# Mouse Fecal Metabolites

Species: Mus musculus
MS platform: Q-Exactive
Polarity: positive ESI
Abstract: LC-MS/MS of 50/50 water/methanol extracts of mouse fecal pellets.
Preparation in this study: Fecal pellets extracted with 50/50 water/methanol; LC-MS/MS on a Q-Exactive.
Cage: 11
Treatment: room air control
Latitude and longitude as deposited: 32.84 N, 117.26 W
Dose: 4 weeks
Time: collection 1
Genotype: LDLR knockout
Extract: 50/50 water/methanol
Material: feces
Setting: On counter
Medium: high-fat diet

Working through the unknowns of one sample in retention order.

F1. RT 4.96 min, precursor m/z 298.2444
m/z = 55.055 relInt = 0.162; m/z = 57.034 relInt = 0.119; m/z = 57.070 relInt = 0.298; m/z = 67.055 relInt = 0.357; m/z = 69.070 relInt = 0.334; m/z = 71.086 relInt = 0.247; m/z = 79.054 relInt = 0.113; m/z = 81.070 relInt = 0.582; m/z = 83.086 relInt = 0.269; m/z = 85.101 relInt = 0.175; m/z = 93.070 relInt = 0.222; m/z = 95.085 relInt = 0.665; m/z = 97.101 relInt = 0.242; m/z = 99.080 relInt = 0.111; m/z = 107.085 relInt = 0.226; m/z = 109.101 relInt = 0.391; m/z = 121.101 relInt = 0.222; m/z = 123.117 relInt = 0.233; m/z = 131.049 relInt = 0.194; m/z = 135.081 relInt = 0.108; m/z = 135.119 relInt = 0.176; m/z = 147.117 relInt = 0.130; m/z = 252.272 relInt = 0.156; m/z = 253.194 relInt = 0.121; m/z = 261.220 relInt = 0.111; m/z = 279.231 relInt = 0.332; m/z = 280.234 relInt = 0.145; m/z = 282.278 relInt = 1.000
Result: Ion formula probably C18H33O3+. The selected precursor is its M+1 isotope peak.

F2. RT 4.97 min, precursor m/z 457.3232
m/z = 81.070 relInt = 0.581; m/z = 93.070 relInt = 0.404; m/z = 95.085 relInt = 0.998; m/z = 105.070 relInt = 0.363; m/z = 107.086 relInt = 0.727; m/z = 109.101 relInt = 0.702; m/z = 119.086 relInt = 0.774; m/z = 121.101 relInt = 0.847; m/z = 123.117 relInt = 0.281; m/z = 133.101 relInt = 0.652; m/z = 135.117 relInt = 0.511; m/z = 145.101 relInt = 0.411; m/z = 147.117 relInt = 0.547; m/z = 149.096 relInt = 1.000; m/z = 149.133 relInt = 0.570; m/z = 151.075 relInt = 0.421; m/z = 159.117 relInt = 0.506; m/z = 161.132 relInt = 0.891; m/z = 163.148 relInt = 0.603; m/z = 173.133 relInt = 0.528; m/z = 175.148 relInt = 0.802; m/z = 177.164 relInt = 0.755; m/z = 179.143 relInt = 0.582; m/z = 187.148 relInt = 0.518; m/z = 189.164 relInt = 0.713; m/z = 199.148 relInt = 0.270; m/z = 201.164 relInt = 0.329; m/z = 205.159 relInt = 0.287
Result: Ion formula probably C29H43O4+. The selected precursor is its M+2 isotope peak.

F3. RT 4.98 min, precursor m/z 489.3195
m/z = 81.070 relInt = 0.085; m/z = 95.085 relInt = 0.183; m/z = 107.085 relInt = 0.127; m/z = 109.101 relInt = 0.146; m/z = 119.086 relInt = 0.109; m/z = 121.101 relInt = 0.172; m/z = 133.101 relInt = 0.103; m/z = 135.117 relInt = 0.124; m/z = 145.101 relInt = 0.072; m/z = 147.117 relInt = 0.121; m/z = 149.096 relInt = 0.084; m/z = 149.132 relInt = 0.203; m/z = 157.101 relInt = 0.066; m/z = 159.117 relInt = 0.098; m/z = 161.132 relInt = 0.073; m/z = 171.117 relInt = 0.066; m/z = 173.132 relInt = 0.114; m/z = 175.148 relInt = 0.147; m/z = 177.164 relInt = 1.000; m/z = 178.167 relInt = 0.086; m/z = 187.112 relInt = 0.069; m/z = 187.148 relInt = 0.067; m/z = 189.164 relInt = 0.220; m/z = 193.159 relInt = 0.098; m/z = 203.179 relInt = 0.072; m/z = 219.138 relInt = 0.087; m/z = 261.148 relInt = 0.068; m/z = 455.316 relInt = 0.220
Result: Ion formula probably C29H45O6+.
Peaks: 261.148 C16H21O3+; 219.138 C14H19O2+; 203.179 C15H23+; 193.159 C13H21O+; 189.164 C14H21+; 187.148 C14H19+; 187.112 C13H15O+; 177.164 C13H21+; 175.148 C13H19+; 173.132 C13H17+; 171.117 C13H15+; 161.132 C12H17+; 159.117 C12H15+; 157.101 C12H13+; 149.132 C11H17+; 149.096 C10H13O+; 147.117 C11H15+; 145.101 C11H13+; 135.117 C10H15+; 133.101 C10H13+; 119.086 C9H11+; 109.101 C8H13+; 107.085 C8H11+; 95.085 C7H11+; 81.070 C6H9+
